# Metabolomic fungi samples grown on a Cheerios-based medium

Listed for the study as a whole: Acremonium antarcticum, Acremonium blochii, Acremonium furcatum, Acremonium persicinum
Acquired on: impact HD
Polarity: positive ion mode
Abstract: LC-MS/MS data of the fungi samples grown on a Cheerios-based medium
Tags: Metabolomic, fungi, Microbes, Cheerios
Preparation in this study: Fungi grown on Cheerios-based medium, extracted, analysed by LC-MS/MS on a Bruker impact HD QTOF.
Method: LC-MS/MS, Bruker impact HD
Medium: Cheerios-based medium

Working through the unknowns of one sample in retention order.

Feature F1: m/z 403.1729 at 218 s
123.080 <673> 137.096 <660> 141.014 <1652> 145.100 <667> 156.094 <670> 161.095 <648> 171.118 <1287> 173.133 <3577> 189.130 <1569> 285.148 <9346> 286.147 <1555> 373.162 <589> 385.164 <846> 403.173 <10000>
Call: Best ion formula, uncertain: C20H28NaO7+.

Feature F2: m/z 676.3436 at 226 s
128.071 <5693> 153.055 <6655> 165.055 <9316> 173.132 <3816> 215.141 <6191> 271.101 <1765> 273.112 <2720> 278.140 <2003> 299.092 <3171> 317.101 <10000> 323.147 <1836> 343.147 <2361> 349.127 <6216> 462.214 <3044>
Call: No formula scored well. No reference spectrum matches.

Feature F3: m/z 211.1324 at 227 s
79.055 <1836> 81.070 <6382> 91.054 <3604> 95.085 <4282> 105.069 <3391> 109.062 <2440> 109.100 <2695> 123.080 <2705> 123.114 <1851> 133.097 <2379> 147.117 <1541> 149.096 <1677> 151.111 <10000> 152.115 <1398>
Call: Neutral losses: C2H4O2 to 151.111, CH2O2 + H2O to 147.117. C12H19O3+; most likely C12H18O3 as [M+H]+. No structure assigned.

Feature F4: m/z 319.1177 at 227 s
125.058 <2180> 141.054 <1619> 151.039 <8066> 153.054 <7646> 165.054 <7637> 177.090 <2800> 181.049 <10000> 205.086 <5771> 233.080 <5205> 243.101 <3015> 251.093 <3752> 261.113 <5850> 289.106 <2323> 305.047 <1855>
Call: Neutral losses: CH2O to 289.106. C17H19O6+; most likely C17H18O6 as [M+H]+. No structure assigned.
Ranked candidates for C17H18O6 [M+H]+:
  Dechlorogriseofulvin, COC1=CC(=O)CC(C)C12Oc1cc(OC)cc(OC)c1C2=O (0.43)
  COC1=CC(=O)C2(Oc3cc(OC)cc(OC)c3C2=O)C(C)C1 (0.03)
  none of these (0.54)

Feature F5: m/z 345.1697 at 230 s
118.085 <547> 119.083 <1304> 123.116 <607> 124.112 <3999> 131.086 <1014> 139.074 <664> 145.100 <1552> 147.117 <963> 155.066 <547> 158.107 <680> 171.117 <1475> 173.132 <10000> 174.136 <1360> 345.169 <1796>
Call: C20H25O5+; most likely C20H24O5 as [M+H]+. No structure assigned.

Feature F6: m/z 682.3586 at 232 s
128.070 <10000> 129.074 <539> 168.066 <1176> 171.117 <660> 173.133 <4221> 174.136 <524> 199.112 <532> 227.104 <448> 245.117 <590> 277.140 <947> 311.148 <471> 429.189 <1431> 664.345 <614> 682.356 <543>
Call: Fragments with one fitting formula: 171.117 C13H15+. No formula scored well. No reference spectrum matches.

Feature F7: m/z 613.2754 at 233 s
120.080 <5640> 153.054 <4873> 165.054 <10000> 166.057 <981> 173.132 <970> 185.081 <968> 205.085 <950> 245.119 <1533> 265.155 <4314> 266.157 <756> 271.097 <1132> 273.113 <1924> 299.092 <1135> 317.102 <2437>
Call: Fragments with one fitting formula: 120.080 C8H10N+. No formula scored well. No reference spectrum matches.

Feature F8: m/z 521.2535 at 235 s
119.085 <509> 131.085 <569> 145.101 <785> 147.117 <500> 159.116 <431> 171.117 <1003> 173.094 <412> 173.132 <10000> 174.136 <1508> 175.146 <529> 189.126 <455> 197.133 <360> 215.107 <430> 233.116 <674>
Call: Best ion formula, uncertain: C31H37O7+.

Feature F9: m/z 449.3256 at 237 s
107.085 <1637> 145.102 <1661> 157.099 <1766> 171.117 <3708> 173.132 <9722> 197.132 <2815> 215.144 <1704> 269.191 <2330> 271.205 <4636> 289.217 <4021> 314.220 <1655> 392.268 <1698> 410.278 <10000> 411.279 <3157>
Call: Best ion formula, uncertain: C27H45O5+.

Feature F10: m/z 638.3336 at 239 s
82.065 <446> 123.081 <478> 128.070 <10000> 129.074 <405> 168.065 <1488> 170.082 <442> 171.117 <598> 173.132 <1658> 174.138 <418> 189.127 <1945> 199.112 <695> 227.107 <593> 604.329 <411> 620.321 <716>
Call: Fragments with one fitting formula: 171.117 C13H15+. No formula scored well. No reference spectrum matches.

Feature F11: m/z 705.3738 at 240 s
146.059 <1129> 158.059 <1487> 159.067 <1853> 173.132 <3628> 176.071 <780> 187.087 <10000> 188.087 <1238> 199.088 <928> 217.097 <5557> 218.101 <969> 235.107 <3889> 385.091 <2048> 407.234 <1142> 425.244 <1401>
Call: No formula scored well. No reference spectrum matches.

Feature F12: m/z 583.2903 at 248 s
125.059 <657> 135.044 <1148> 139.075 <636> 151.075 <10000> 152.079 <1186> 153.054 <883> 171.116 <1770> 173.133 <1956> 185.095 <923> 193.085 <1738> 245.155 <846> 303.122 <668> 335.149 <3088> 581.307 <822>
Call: Fragments with one fitting formula: 171.116 C13H15+. Formula candidates: C33H43O9+ (87% of fragment height). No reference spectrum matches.

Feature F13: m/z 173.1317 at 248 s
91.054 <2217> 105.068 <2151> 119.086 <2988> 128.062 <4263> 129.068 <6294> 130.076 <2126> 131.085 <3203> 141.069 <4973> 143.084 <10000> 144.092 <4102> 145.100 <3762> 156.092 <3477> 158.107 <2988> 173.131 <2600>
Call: Neutral losses: C2H4 to 145.100, C3H6 to 131.085, C5H8 to 105.068. Composition C13H17+; not identified further.

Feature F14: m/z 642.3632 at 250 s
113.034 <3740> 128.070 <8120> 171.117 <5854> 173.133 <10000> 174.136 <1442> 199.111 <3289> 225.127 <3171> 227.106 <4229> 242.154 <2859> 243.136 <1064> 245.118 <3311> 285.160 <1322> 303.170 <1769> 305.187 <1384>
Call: Fragments with one fitting formula: 171.117 C13H15+, 113.034 C4H5N2O2+. No formula scored well. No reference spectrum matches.

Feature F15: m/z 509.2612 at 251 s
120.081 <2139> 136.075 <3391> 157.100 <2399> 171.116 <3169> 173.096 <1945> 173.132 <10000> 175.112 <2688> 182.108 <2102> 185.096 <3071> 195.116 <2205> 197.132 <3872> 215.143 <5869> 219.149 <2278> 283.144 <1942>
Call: Fragments with one fitting formula: 120.081 C8H10N+. No formula scored well. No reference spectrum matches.

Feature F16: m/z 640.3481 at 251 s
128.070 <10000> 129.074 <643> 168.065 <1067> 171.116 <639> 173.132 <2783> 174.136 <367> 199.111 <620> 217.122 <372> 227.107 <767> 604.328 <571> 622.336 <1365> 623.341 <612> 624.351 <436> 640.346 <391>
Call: Neutral losses: H2O to 622.336. Formula candidates: C36H50NO9+ (92% of fragment height); C37H54NO4S2+ (96% of fragment height). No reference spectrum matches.

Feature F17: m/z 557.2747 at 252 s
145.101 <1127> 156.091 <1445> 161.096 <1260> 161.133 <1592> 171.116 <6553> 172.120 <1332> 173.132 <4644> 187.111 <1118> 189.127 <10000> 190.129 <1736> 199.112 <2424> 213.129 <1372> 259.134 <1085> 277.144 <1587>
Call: Best ion formula, uncertain: C31H41O9+.

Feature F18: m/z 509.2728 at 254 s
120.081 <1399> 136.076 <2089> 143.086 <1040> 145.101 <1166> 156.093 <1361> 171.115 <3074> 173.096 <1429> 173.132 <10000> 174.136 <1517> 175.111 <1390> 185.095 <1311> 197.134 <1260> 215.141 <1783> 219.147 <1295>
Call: Fragments with one fitting formula: 145.101 C11H13+, 143.086 C11H11+, 120.081 C8H10N+. No formula scored well. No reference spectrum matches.

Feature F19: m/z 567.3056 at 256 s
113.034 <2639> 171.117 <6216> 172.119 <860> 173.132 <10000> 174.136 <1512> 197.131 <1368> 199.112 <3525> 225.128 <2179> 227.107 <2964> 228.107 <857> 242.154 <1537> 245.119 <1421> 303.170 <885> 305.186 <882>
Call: Fragments with one fitting formula: 171.117 C13H15+. No formula scored well. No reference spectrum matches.

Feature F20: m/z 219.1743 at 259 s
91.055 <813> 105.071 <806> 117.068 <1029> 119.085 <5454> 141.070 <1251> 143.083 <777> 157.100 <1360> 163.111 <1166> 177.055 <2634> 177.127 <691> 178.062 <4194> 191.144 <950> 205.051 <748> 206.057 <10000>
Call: Neutral losses: C4H8 to 163.111. Best ion formula, uncertain: C15H23O+. Much of the strong signal is not assigned to this ion.

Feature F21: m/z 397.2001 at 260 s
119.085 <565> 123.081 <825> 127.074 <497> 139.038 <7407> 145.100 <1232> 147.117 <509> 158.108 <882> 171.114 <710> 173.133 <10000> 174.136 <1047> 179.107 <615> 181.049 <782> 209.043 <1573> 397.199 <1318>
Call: Fragments with one fitting formula: 147.117 C11H15+, 119.085 C9H11+. Formula candidates: C22H30NaO5+ (95% of fragment height). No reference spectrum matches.

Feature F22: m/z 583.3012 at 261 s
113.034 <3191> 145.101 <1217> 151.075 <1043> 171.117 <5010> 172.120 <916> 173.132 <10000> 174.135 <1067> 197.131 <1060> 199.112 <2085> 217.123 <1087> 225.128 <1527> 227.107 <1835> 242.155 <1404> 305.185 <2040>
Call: Fragments with one fitting formula: 171.117 C13H15+, 145.101 C11H13+. No formula scored well. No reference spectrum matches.

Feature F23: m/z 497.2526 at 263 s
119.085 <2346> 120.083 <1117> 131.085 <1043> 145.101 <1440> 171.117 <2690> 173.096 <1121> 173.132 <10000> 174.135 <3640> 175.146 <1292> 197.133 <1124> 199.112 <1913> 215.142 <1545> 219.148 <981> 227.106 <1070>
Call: Best ion formula, uncertain: C29H37O7+.
Ranked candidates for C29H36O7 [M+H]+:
  CC(=O)OC1=C2C(CC3C4CC=C5CC(OC(C)=O)CCC5(C)C4CCC23C)C2C(=O)OC(=O)C2C1 (0.38)
  none of these (0.62)

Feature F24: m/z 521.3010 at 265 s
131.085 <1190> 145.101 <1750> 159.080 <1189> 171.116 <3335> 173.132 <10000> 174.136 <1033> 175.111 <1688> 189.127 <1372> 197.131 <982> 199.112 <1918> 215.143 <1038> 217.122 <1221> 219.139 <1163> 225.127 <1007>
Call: Fragments with one fitting formula: 171.116 C13H15+, 145.101 C11H13+, 131.085 C10H11+. Formula candidates: C31H41N2O5+ (100% of fragment height). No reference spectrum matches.

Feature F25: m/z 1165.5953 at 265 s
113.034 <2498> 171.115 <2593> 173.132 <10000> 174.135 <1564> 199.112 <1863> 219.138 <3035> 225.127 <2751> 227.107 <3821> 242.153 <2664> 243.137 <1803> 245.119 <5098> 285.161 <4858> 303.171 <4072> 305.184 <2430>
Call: No formula scored well. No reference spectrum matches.

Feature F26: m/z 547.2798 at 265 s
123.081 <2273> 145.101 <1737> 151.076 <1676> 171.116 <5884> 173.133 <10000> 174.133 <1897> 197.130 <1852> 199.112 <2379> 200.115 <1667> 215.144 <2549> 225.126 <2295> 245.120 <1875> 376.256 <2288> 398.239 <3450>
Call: Fragments with one fitting formula: 171.116 C13H15+, 151.076 C9H11O2+, 145.101 C11H13+. No formula scored well. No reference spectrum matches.

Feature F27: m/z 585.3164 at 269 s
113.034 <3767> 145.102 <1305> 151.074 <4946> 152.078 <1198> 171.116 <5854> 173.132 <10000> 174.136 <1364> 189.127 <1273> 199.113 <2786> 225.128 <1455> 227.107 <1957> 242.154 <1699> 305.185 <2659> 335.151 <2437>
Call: Fragments with one fitting formula: 145.102 C11H13+. No formula scored well. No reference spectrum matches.

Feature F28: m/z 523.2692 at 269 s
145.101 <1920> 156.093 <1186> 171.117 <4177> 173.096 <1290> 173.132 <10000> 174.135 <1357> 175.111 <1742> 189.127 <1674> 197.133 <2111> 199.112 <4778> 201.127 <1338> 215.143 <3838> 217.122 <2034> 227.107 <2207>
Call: Fragments with one fitting formula: 171.117 C13H15+, 145.101 C11H13+. Formula candidates: C31H39O7+ (93% of fragment height). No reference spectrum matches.

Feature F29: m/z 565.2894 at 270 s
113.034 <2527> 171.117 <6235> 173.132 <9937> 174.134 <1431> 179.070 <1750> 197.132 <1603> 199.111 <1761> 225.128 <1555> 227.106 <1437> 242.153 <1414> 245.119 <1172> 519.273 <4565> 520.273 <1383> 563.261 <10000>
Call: Fragments with one fitting formula: 171.117 C13H15+, 113.034 C4H5N2O2+. No formula scored well. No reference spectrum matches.
